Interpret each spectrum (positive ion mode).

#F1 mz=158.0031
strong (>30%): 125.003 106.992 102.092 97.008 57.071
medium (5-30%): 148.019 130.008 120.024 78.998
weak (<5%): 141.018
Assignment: Losses from the precursor: CO to 130.008. Eluted at 452 s.

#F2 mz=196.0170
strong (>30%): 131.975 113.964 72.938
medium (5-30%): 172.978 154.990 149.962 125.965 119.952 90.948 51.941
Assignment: Reads as inorganic or metal-containing ion. Confidence 0.80. Eluted at 454 s.

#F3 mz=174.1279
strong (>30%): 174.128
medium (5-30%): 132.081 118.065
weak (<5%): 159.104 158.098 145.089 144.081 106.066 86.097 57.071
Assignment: Likely 2,2,4-Trimethyl-1,2-dihydroquinoline, CC1=CC(C)(C)Nc2ccccc21 (C12H15N, [M+H]+). Confidence 0.80. Eluted at 492 s.
Peak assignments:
  57.071: C4H9+
  86.097: C5H12N+
  106.066: C7H8N+
  118.065: C8H8N+
  132.081: C9H10N+
  144.081: C10H10N+
  158.098: C11H12N+
  159.104: C11H13N+•
  174.128: precursor
Ranked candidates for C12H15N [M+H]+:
  0.80 2,2,4-Trimethyl-1,2-dihydroquinoline, CC1=CC(C)(C)Nc2ccccc21
  0.20 not listed

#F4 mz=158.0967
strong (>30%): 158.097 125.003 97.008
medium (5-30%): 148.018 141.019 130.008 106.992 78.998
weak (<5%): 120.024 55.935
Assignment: Best ion formula, uncertain: C11H12N+. May be an in-source fragment. Much of the strong signal is not assigned to this ion. Eluted at 441 s.

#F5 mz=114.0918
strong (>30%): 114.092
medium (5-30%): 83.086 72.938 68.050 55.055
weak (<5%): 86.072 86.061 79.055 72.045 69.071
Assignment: Likely formula C6H11NO ([M+H]+, ion C6H12NO+). Confidence 0.88. Eluted at 491 s.
Peak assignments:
  55.055: C4H7+
  68.050: C4H6N+
  69.071: C5H9+
  72.045: C3H6NO+
  79.055: C6H7+
  86.061: C4H8NO+
  114.092: precursor
Ranked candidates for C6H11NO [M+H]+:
  0.31 Caprolactam, OC1=NCCCCC1
  0.06 2-hydroxyhexanenitrile, CCCCC(O)C#N
  0.05 1-nitrosohex-2-ene, CCCC=CCN=O
  0.58 not listed

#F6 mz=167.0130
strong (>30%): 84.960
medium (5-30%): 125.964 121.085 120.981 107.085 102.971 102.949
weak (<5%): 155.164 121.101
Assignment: Reads as inorganic or metal-containing ion. Confidence 0.80. Eluted at 481 s.

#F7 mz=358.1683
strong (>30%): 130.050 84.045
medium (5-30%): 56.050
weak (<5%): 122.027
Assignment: Candidate ion formulas, none certain: C17H28NO5S+ 0.87. Assuming C17H28NO5S+: peaks explained: 130.050 C5H8NO3+, 84.045 C4H6NO+, 56.050 C3H6N+. Eluted at 446 s.

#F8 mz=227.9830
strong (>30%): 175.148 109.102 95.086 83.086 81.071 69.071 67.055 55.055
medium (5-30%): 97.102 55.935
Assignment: Reads as inorganic or metal-containing ion. This scan alone may not settle the call. Confidence 0.78. Eluted at 441 s.

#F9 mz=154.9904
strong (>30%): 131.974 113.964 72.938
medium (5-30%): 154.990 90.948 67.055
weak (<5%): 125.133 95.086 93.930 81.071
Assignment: Reads as inorganic or metal-containing ion. Confidence 0.80. Eluted at 451 s.

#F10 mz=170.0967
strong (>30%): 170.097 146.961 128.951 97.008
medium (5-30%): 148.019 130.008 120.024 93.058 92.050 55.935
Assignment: Best ion formula, uncertain: C12H12N+. Much of the strong signal is not assigned to this ion. Eluted at 457 s.

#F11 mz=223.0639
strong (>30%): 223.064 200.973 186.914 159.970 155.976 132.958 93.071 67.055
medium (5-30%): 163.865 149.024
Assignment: Reads as inorganic or metal-containing ion. This scan alone may not settle the call. Confidence 0.78. Eluted at 449 s.

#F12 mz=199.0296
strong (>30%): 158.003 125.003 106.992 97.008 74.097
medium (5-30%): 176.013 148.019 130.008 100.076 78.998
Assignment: Not annotated. Eluted at 455 s.

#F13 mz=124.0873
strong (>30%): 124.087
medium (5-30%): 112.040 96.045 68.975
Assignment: Best ion formula, uncertain: C6H10N3+. Eluted at 453 s.

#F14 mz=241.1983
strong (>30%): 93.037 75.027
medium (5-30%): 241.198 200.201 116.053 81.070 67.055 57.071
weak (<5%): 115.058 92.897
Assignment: Not annotated. Eluted at 489 s.

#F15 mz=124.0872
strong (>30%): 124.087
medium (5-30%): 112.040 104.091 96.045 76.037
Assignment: Best ion formula, uncertain: C6H10N3+. Eluted at 492 s.

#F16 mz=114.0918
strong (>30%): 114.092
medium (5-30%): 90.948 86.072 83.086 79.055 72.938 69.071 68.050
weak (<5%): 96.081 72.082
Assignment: Likely formula C6H11NO ([M+H]+, ion C6H12NO+). Confidence 0.81. Eluted at 465 s.
Peak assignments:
  68.050: C4H6N+
  69.071: C5H9+
  72.082: C4H10N+
  79.055: C6H7+
  96.081: C6H10N+
  114.092: precursor
Ranked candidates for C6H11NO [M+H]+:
  0.32 Caprolactam, OC1=NCCCCC1
  0.68 not listed

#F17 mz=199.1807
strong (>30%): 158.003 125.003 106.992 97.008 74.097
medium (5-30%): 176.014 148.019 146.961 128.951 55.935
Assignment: Best ion formula, uncertain: C11H23N2O+. This scan alone may not settle the call. Much of the strong signal is not assigned to this ion. Eluted at 447 s.

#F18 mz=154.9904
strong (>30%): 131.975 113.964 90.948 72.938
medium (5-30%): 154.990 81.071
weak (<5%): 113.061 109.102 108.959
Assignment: Reads as inorganic or metal-containing ion. Confidence 0.80. Eluted at 473 s.

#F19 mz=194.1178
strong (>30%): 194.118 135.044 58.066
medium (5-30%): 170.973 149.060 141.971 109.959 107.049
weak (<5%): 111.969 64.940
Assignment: Tentatively (4-carboxyphenyl)methyl-trimethylazanium, C[N+](C)(C)Cc1ccc(C(=O)O)cc1 (C11H16NO2, [M]+). Confidence 0.56. Eluted at 463 s.
Peak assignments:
  58.066: C3H8N+
  107.049: C7H7O+
  135.044: C8H7O2+
  149.060: C9H9O2+
  194.118: precursor
Ranked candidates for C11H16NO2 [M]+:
  0.56 (4-carboxyphenyl)methyl-trimethylazanium, C[N+](C)(C)Cc1ccc(C(=O)O)cc1
  0.06 (3-carboxyphenyl)methyl-trimethylazanium, C[N+](C)(C)Cc1cccc(C(=O)O)c1
  0.38 not listed

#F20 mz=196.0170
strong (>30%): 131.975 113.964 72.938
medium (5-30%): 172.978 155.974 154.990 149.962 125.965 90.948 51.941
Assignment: Reads as inorganic or metal-containing ion. Confidence 0.80. Eluted at 480 s.

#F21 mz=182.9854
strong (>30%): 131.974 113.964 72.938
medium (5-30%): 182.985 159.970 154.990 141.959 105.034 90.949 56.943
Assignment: Reads as inorganic or metal-containing ion. Confidence 0.80. Eluted at 439 s.

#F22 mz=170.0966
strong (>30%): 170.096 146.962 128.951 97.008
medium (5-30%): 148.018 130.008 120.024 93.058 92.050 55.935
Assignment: Best ion formula, uncertain: C12H12N+. Much of the strong signal is not assigned to this ion. Eluted at 481 s.

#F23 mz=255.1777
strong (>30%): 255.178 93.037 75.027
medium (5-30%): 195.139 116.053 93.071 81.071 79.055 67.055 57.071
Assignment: Candidate ion formulas, none certain: C15H27OS+ 0.65. Assuming C15H27OS+: peaks explained: 93.071 C7H9+, 93.037 C3H9OS+, 81.071 C6H9+, 79.055 C6H7+, 75.027 C3H7S+, 67.055 C5H7+, 57.071 C4H9+. Eluted at 458 s.

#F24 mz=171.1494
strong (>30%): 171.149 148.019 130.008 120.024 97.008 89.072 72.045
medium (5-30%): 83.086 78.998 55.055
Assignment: Likely formula C9H18N2O ([M+H]+, ion C9H19N2O+). Eluted at 471 s.

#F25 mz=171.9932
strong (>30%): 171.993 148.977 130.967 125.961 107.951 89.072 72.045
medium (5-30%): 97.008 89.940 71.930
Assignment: Reads as inorganic or metal-containing ion. Confidence 0.80. Eluted at 452 s.

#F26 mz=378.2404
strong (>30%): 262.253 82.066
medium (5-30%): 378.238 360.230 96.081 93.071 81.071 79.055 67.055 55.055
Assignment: The ion is C18H37NO5P+. Much of the strong signal is not assigned to this ion. Eluted at 472 s.

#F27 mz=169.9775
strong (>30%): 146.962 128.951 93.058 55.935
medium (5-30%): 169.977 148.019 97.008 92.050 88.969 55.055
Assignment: Reads as inorganic or metal-containing ion. Confidence 0.80. Eluted at 440 s.

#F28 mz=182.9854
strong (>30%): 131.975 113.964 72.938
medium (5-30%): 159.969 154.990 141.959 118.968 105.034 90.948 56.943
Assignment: Reads as inorganic or metal-containing ion. Confidence 0.80. Eluted at 478 s.

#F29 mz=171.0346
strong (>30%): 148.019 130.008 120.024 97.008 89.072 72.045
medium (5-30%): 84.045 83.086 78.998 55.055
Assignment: No confident match or formula. Eluted at 485 s.

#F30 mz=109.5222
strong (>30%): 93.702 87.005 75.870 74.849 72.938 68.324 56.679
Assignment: Reads as inorganic or metal-containing ion. This scan alone may not settle the call. Confidence 0.78. Eluted at 479 s.

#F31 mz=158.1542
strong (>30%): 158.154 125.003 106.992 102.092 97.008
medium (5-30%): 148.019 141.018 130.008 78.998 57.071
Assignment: Likely formula C9H19NO ([M+H]+, ion C9H20NO+). Eluted at 451 s.

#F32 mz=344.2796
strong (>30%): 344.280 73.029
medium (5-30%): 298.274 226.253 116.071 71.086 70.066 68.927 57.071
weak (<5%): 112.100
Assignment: Best ion formula, uncertain: C19H38NO4+. Confidence 0.74. Eluted at 496 s.
Peak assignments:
  57.071: C4H9+
  70.066: C4H8N+
  71.086: C5H11+
  73.029: C3H5O2+
  116.071: C5H10NO2+
  344.280: precursor

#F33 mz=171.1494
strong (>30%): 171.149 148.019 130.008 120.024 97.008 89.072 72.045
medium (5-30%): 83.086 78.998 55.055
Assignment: Likely formula C9H18N2O ([M+H]+, ion C9H19N2O+). Eluted at 439 s.

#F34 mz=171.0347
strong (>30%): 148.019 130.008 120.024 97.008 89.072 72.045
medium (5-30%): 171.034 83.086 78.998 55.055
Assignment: Unknown. Eluted at 441 s.

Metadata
Organism or sample type: Mus musculus
Mass spectrometer: Q Exactive
Preparation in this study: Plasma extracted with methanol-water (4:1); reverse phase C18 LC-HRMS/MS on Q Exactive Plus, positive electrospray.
Material: blood plasma
Health: healthy
Strain: C57Bl/6j
Method: C18 positive, Q Exactive Plus
Extract: methanol-water (4:1)
Treatment: antibiotics
Dataset: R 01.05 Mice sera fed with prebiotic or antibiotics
Tags: C57Bl/6, Mice, plasma
